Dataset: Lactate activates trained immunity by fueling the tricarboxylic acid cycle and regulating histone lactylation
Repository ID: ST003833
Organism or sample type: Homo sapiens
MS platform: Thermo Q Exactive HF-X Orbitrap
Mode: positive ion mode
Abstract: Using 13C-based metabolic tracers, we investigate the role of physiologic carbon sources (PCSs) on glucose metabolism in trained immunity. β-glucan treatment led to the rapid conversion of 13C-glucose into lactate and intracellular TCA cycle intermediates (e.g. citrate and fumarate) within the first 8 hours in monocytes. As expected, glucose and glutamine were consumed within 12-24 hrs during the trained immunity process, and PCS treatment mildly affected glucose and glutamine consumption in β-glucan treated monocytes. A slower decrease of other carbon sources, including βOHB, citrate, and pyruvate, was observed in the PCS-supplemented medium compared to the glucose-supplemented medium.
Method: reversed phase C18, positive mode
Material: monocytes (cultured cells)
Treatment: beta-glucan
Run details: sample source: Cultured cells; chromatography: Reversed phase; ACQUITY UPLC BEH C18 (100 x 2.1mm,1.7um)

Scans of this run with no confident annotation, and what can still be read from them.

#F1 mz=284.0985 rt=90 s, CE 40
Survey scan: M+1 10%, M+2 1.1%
DOMINANT, >50% | 152.057 [C5H6N5O+]
MINOR, 4-15% | 153.041 [C5H5N4O2+]
Call: [M+H]+ of C10H13N5O5; a weak lead is Guanosine, Nc1nc2c(ncn2C2OC(CO)C(O)C2O)c(=O)[nH]1 or something close to it. Class: Purine nucleosides. (p = 0.57).
Candidates for C10H13N5O5 [M+H]+, with the chance of each: Guanosine, Nc1nc2c(ncn2C2OC(CO)C(O)C2O)c(=O)[nH]1 18% | not listed 82%

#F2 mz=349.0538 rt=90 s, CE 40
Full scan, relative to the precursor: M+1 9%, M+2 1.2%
DOMINANT, >50% | 137.046 [C5H5N4O+ (piece *n1cnc2c(=O)nc[nH]c21)]
MINOR, 4-15% | 97.028 [C5H5O2+]
Call: Likely Inosine-5'-monophosphate, O=c1nc[nH]c2c1ncn2C1OC(COP(=O)(O)O)C(O)C1O (C10H13N4O8P, [M+H]+). Class: Purine nucleotides. (p = 0.88).
Candidates for C10H13N4O8P [M+H]+, with the chance of each: Inosine-5'-monophosphate, O=c1nc[nH]c2c1ncn2C1OC(COP(=O)(O)O)C(O)C1O 88% | not listed 12%

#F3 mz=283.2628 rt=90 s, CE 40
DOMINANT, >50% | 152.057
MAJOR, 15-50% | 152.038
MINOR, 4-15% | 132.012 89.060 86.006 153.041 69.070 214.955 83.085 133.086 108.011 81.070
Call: Ion formula probably C18H35O2+. Some main peaks are unassigned, so the spectrum may be mixed. The spectrum may be mixed.
